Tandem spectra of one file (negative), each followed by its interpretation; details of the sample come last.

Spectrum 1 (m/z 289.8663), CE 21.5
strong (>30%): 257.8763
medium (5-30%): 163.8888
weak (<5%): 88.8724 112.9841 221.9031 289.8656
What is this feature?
Reads as inorganic or metal-containing ion. This scan alone may not settle the call. Estimated probability 0.78. Retention time: 28.9 min.

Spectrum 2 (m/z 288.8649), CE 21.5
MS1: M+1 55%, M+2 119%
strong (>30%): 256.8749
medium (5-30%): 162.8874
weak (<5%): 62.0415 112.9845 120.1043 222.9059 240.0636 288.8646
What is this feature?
Reads as inorganic or metal-containing ion. This scan alone may not settle the call. Estimated probability 0.78. Retention time: 28.9 min.

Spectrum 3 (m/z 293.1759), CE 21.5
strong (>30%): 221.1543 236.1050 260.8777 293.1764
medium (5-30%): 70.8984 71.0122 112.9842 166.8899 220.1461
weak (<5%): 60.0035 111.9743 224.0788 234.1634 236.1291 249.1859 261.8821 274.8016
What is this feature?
Likely formula C17H26O4 ([M-H]-, ion C17H25O4-). The spectrum may be mixed. Retention time: 29.0 min.

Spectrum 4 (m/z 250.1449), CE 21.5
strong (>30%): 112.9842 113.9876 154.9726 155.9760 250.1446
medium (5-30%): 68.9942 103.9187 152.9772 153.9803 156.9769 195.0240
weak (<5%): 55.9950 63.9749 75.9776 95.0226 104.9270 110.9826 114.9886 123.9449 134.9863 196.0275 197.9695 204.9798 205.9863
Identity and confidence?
Reads as inorganic or metal-containing ion. Estimated probability 0.80. The spectrum may be mixed. Retention time: 29.0 min.

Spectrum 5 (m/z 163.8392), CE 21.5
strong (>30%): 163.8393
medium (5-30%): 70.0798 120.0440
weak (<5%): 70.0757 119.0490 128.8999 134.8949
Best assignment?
Reads as inorganic or metal-containing ion. This scan alone may not settle the call. Estimated probability 0.78. Retention time: 29.0 min.

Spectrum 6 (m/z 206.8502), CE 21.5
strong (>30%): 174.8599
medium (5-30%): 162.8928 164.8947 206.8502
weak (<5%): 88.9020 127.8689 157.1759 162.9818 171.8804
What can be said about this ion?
Reads as inorganic or metal-containing ion. Estimated probability 0.80. The spectrum may be mixed. Retention time: 28.9 min.

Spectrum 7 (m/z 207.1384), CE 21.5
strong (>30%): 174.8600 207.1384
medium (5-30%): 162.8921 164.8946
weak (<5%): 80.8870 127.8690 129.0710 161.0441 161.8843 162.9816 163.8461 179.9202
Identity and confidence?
Reads as inorganic or metal-containing ion. Estimated probability 0.80. The spectrum may be mixed. Retention time: 28.9 min.

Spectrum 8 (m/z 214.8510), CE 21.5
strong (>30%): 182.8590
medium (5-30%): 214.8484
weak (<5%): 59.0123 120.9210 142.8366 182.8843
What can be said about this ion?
Reads as inorganic or metal-containing ion. This scan alone may not settle the call. Estimated probability 0.78. The spectrum may be mixed. Retention time: 29.0 min.

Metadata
Organism or sample type: Solanum lycopersicum
Acquired on: Thermo Q Exactive Plus Orbitrap
Study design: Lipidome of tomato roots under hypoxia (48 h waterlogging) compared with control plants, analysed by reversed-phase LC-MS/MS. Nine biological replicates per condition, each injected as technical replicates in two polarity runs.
This injection: strain: Moneymaker; method: C30 reversed phase, negative mode; treatment: hypoxia (48 h waterlogging); extract: isopropanol/chloroform/methanol lipid extraction; material: roots
Project: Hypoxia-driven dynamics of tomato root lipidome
